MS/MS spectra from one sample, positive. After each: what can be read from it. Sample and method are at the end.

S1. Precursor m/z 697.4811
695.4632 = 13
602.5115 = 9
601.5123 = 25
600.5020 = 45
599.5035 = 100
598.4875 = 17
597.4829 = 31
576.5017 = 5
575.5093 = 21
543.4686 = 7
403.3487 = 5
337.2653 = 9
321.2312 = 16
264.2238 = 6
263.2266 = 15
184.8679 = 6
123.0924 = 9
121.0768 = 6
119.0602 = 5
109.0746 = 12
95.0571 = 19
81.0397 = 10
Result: Likely formula C39H69O8P ([M+H]+, ion C39H70O8P+). RT 423 s.

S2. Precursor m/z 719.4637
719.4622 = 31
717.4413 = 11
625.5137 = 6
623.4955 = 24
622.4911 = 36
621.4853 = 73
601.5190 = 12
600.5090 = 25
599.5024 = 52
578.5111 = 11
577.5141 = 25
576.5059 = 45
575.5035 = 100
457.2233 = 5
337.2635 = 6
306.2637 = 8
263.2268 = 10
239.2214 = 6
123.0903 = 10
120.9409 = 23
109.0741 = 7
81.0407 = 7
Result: Likely formula C39H69O8P ([M+Na]+, ion C39H69NaO8P+). Class: Glycerophospholipids. A better scan would help confirm this. (p = 0.84). RT 426 s.
Assigned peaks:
- 599.5024 C37H68NaO4+
- 621.4853 C39H66NaO4+
- 719.4622 C39H69NaO8P+ (precursor)

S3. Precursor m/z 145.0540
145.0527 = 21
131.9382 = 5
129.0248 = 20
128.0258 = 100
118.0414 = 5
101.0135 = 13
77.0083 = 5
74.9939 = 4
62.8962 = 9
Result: Best ion formula, uncertain: C6H10ClN2+. A better scan would help confirm this. (p = 0.65). RT 432 s.
Assigned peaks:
- 118.0414 C5H9ClN+
- 128.0258 C6H7ClN+
- 145.0527 C6H10ClN2+ (precursor)

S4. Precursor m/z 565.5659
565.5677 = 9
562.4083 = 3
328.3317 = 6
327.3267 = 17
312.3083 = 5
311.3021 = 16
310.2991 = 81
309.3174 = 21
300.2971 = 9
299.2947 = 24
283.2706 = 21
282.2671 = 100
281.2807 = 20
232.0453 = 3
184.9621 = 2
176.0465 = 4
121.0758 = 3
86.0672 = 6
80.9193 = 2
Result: Formula candidates: C36H73N2O2+ (43% of fragment height). RT 436 s.

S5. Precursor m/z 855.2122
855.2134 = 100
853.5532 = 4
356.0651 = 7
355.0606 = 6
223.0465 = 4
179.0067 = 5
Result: Best ion formula, uncertain: C42H40NaO18+. (p = 0.88). RT 459 s.
Assigned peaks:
- 356.0651 C20H13NaO5+•
- 855.2134 C42H40NaO18+ (precursor)

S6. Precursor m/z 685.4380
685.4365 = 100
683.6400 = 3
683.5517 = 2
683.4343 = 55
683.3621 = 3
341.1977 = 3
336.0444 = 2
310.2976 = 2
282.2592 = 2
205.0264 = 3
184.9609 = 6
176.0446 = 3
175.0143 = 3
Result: Best ion formula, uncertain: C42H63NaO4P+. Another ion of the same compound would help confirm this. RT 503 s.

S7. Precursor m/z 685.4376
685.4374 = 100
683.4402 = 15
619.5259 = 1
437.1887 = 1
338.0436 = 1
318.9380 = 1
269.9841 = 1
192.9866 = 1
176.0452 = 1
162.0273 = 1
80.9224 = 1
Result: Best ion formula, uncertain: C42H63NaO4P+. Another ion of the same compound would help confirm this. RT 504 s.

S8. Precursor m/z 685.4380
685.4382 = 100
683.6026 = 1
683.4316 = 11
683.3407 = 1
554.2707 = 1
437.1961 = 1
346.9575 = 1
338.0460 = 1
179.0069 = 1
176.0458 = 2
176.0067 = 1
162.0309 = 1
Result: Best ion formula, uncertain: C42H63NaO4P+. Another ion of the same compound would help confirm this. RT 506 s.

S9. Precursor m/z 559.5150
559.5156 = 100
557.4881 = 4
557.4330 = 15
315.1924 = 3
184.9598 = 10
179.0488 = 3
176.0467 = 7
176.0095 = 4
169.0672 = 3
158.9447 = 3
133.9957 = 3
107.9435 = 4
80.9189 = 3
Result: Reads as inorganic or metal-containing ion. A better scan would help confirm this. (p = 0.76). RT 507 s.

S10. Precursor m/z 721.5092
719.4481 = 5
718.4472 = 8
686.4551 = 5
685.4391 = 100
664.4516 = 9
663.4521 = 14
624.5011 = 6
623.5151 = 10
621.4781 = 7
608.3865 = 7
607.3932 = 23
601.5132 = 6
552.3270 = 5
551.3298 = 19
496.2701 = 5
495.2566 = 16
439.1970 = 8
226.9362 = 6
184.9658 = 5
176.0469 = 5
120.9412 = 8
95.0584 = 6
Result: Best ion formula, uncertain: C44H70N2O4P+. Another ion of the same compound would help confirm this. Some main peaks are unassigned, so the spectrum may be mixed. RT 513 s.

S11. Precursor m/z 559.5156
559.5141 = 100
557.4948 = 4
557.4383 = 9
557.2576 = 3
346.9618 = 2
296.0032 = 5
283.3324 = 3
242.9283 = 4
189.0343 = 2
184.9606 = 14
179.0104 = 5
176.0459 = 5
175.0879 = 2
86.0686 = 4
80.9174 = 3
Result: Reads as inorganic or metal-containing ion. A better scan would help confirm this. (p = 0.78). RT 514 s.

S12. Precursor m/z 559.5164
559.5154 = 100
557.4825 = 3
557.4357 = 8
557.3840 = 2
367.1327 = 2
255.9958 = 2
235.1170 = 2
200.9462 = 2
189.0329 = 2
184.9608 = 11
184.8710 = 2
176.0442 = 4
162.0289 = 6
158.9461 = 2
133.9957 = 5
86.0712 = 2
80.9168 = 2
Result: Reads as inorganic or metal-containing ion. A better scan would help confirm this. (p = 0.78). RT 516 s.

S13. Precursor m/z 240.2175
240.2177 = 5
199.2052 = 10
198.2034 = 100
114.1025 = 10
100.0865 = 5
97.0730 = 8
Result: Small ions: 114.1025 C5H12N3+, 100.0865 C4H10N3+. RT 552 s.

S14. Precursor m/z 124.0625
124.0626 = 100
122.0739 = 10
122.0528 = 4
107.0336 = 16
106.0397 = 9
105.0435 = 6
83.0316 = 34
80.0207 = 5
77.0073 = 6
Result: Unknown. RT 555 s.

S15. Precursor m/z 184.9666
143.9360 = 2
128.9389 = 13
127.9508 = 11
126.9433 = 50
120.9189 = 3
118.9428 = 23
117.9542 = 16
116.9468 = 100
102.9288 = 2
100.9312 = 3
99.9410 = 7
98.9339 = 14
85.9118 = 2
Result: Reads as inorganic or metal-containing ion. (p = 0.80). RT 562 s.

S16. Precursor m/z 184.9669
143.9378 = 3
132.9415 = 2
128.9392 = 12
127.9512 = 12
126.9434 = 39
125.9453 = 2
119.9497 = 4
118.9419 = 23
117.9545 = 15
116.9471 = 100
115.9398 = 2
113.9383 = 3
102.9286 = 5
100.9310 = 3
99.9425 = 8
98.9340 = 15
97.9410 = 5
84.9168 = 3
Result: Reads as inorganic or metal-containing ion. (p = 0.80). RT 564 s.

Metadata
Organism: Hericium coralloid
Mass spectrometer: impact HD
Study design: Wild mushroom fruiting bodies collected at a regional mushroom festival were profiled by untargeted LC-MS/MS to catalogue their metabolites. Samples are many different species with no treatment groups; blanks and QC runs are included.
Extract: methanol
Material: mushroom fruiting body tissue
Setting: wild collected, mushroom festival, rural
Project: Mount Pisgah Mushrooms 2019 Samples
Keywords: Mushrooms, Mount Pisgah
